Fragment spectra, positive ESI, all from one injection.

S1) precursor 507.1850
strong (>30%): 507.1843 [C25H31O11+ precursor]
medium (5-30%): 218.0504 303.3413 447.1689 475.1654 489.1722
weak (<5%): 107.0859 [C8H11+] 109.0653 [C7H9O+] 121.0655 [C8H9O+] 133.0645 [C9H9O+] 137.0596 [C8H9O2+] 145.1016 [C11H13+] 167.0708 [C9H11O3+] 175.0755 [C11H11O2+] 249.0911 [C17H13O2+] 255.1020 [C16H15O3+] 267.1009 267.1373 271.0962 [C16H15O4+] 281.1177 [C18H17O3+] 283.0963 [C17H15O4+] 285.1113 297.1119 [C18H17O4+] 309.1121 [C19H17O4+ (loss of C6H14O7)] 323.2061 337.1077 355.1170 [C20H19O6+ (loss of C5H12O5)] 355.1535 [C21H23O5+ (loss of C4H8O6)] 369.1344 [C21H21O6+ (loss of C4H10O5)] 389.0977 397.1287 [C22H21O7+ (loss of C3H10O4)] 401.1244 [C21H21O8+ (loss of C4H10O3)] 401.1579 411.1458 [C23H23O7+ (loss of C2H8O4)] 429.1213 489.2168
ID: Tentative composition C25H31O11+. A better scan would help confirm this. Elutes at 8.5 min.

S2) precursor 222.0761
strong (>30%): 162.0546 [C9H8NO2+ (loss of C2H4O2)] 162.0910 180.0656 [C9H10NO3+ (loss of C2H2O)] 194.0812 [C10H12NO3+ (loss of CO)] 208.0605 [C10H10NO4+ (loss of CH2)] 222.0755 [C11H12NO4+ precursor]
medium (5-30%): 134.0602 [C8H8NO+ (loss of C3H4O3)] 134.1047 148.0391 [C8H6NO2+ (loss of C3H6O2)] 148.0753 [C9H10NO+ (loss of C2H2O3)] 162.0627 162.0992 176.1147 178.1226 180.1099 190.0493 [C10H8NO3+ (loss of CH4O)] 190.0857 190.0945 194.1031 194.1172 204.1108 207.0808 207.1164
weak (<5%): 119.0491 [C8H7O+ (loss of C3H5NO3)] 134.0679 134.0962 [C9H12N+ (loss of C2O4)] 144.0887 148.0835 161.0593 [C10H9O2+ (loss of CH3NO2)] 161.0957 176.0702 [C10H10NO2+ (loss of CH2O2)] 176.0787 178.0861 [C10H12NO2+ (loss of CO2)] 190.0579 190.1221 204.1013
ID: Likely formula C11H11NO4 ([M+H]+, ion C11H12NO4+). Elutes at 8.5 min.

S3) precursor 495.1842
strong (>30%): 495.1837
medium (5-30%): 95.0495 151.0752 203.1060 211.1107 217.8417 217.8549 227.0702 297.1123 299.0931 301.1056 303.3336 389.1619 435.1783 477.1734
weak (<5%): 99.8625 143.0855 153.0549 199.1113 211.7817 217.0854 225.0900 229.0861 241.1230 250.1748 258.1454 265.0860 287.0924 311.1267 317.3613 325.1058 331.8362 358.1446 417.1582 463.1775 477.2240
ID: Neutral losses: H2O to 477.1734. By mass alone: 153.0549 C8H9O3+, 143.0855 C11H11+, 95.0495 C6H7O+. Elutes at 8.3 min.

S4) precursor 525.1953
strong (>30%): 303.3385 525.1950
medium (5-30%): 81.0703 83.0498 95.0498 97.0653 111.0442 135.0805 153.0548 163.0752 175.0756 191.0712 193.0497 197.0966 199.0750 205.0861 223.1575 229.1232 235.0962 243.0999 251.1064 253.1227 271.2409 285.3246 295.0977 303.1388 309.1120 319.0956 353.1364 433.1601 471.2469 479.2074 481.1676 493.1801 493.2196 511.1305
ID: By mass alone: 153.0548 C8H9O3+, 135.0805 C9H11O+, 111.0442 C6H7O2+, 97.0653 C6H9O+, 95.0498 C6H7O+, 83.0498 C5H7O+, 81.0703 C6H9+. Elutes at 8.3 min.

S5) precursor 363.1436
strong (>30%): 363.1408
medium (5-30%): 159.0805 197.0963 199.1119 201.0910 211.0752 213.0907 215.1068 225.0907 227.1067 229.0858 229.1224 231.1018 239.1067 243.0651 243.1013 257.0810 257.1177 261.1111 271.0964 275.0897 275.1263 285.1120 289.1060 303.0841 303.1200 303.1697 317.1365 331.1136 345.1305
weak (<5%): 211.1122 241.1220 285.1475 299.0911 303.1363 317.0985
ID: Neutral losses: C5H8O4 to 231.1018, C6H10O5 to 201.0910. Elutes at 8.4 min.

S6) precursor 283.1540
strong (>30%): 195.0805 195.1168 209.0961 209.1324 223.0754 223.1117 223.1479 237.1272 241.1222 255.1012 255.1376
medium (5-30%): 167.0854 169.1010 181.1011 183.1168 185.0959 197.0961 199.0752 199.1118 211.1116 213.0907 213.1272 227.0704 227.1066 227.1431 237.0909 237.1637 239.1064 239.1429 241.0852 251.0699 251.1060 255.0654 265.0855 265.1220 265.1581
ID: Tentative composition C15H23O5+. Another ion of the same compound would help confirm this. Elutes at 8.4 min.

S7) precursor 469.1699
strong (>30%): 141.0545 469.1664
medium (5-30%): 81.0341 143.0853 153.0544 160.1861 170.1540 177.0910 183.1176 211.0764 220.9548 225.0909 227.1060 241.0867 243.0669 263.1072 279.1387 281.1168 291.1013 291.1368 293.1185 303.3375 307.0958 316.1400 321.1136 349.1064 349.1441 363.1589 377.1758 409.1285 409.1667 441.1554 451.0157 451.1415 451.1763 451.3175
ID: By mass alone: 170.1540 C10H20NO+, 143.0853 C11H11+, 81.0341 C5H5O+. Elutes at 8.4 min.

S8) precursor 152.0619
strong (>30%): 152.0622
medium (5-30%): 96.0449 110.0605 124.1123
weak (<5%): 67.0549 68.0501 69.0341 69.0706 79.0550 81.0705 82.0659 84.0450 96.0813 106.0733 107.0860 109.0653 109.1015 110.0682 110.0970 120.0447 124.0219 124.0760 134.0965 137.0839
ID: No annotation. Elutes at 8.4 min.

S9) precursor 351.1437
strong (>30%): 351.1426 [C18H23O7+ precursor]
medium (5-30%): 159.0807 [C11H11O+ (loss of C7H12O6)] 173.0960 [C12H13O+ (loss of C6H10O6)] 185.0959 [C13H13O+ (loss of C5H10O6)] 189.0909 [C12H13O2+ (loss of C6H10O5)] 203.1067 [C13H15O2+ (loss of C5H8O5)] 213.0909 [C14H13O2+ (loss of C4H10O5)] 215.1069 [C14H15O2+ (loss of C4H8O5)] 217.0861 [C13H13O3+ (loss of C5H10O4)] 219.1016 [C13H15O3+ (loss of C5H8O4)] 231.0654 [C13H11O4+ (loss of C5H12O3)] 231.1017 [C14H15O3+ (loss of C4H8O4)] 235.1116 [C17H15O+ (loss of CH8O6)] 245.0807 [C14H13O4+ (loss of C4H10O3)] 245.1175 [C15H17O3+ (loss of C3H6O4)] 249.1275 259.0965 [C15H15O4+ (loss of C3H8O3)] 263.1068 263.1411 273.1122 [C16H17O4+ (loss of C2H6O3)] 277.1067 [C15H17O5+ (loss of C3H6O2)] 277.1226 291.0857 291.1017 291.1223 [C16H19O5+ (loss of C2H4O2)] 291.1382 303.3385 305.1174 305.1381 [C17H21O5+ (loss of CH2O2)] 319.1177 [C17H19O6+ (loss of CH4O)] 319.1327 319.2015 323.1289 323.1643 333.1327 [C18H21O6+ (loss of H2O)] 333.1486
ID: Tentative composition C18H23O7+. Elutes at 8.4 min.

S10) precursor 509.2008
strong (>30%): 509.2002 [C25H33O11+ precursor]
medium (5-30%): 91.0547 [C7H7+] 99.0445 [C5H7O2+] 123.0809 [C8H11O+] 130.1352 135.0803 [C9H11O+] 155.0699 [C8H11O3+] 213.0913 [C14H13O2+] 224.7736 241.0858 [C15H13O3+] 253.1221 [C17H17O2+] 283.0957 283.1330 [C18H19O3+] 303.3361 313.1054 339.1234 449.1448 [C22H25O10+ (loss of C3H8O)] 459.1257 465.1717 477.1369 477.1756 [C24H29O10+ (loss of CH4O)]
weak (<5%): 58.0139 133.0649 [C9H9O+] 177.0912 [C11H13O2+] 185.8231 197.0952 421.1513 [C21H25O9+ (loss of C4H8O2)]
ID: Tentative composition C25H33O11+. A better scan would help confirm this. Elutes at 8.6 min.

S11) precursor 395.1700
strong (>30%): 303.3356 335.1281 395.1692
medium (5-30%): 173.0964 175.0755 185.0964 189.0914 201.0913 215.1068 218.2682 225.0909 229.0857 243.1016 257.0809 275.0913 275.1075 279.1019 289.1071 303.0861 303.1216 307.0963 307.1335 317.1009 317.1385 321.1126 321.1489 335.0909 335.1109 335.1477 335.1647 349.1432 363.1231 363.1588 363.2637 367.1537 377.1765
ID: Tentative composition C20H27O8+. Elutes at 8.5 min.

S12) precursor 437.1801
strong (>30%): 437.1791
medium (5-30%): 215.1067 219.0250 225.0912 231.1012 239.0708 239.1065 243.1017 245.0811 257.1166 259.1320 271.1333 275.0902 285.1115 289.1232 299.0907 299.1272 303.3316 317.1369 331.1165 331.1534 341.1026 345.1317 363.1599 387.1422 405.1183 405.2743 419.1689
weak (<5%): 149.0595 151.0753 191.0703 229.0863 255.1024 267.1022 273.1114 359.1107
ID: Tentative composition C22H29O9+. Another ion of the same compound would help confirm this. Elutes at 8.5 min.

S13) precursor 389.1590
strong (>30%): 389.1593 [C21H25O7+ precursor]
medium (5-30%): 197.0961 [C14H13O+ (loss of C7H12O6)] 211.1121 [C15H15O+ (loss of C6H10O6)] 213.0908 [C14H13O2+ (loss of C7H12O5)] 223.1119 [C16H15O+ (loss of C5H10O6)] 227.1066 [C15H15O2+ (loss of C6H10O5)] 239.1068 [C16H15O2+ (loss of C5H10O5)] 241.0859 [C15H13O3+ (loss of C6H12O4)] 241.1223 [C16H17O2+ (loss of C5H8O5)] 251.1066 [C17H15O2+ (loss of C4H10O5)] 255.1015 [C16H15O3+ (loss of C5H10O4)] 255.1376 [C17H19O2+ (loss of C4H6O5)] 265.1227 [C18H17O2+ (loss of C3H8O5)] 269.0807 [C16H13O4+ (loss of C5H12O3)] 269.1172 [C17H17O3+ (loss of C4H8O4)] 279.1013 [C18H15O3+ (loss of C3H10O4)] 283.0963 [C17H15O4+ (loss of C4H10O3)] 283.1321 287.1266 297.1119 [C18H17O4+ (loss of C3H8O3)] 301.1060 301.1419 311.0914 [C18H15O5+ (loss of C3H10O2)] 311.1275 [C19H19O4+ (loss of C2H6O3)] 315.0851 315.1211 325.1062 325.1423 329.1002 329.1357 343.1173 [C19H19O6+ (loss of C2H6O)] 343.1530 357.0927 357.1306 371.1097 371.1472
ID: The ion is C21H25O7+. Elutes at 8.3 min.

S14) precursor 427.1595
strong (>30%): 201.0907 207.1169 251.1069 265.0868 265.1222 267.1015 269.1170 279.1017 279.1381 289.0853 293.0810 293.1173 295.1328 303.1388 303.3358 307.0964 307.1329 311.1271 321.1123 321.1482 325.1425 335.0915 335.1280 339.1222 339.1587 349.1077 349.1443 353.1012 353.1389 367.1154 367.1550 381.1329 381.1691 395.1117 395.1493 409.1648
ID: Tentative composition C20H27O10+. Another ion of the same compound would help confirm this. Elutes at 8.4 min.

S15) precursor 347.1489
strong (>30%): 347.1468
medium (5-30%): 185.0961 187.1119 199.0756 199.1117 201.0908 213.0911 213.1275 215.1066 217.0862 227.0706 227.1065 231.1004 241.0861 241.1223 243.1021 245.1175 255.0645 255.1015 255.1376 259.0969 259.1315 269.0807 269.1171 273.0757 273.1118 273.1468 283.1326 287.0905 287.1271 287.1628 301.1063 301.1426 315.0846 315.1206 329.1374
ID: Neutral losses: CH2O2 + H2O to 283.1326, C5H8O4 to 215.1066, C6H10O4 to 201.0908, C6H10O5 to 185.0961. Elutes at 8.6 min.

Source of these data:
Listed for the study as a whole: Synechococcus, environmental samples
MS platform: Orbitrap QExactive HF
Preparation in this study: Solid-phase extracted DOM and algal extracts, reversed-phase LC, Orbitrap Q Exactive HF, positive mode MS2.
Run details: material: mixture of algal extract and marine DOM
Study: DOM Interlab-LCMS 2021 - lab15
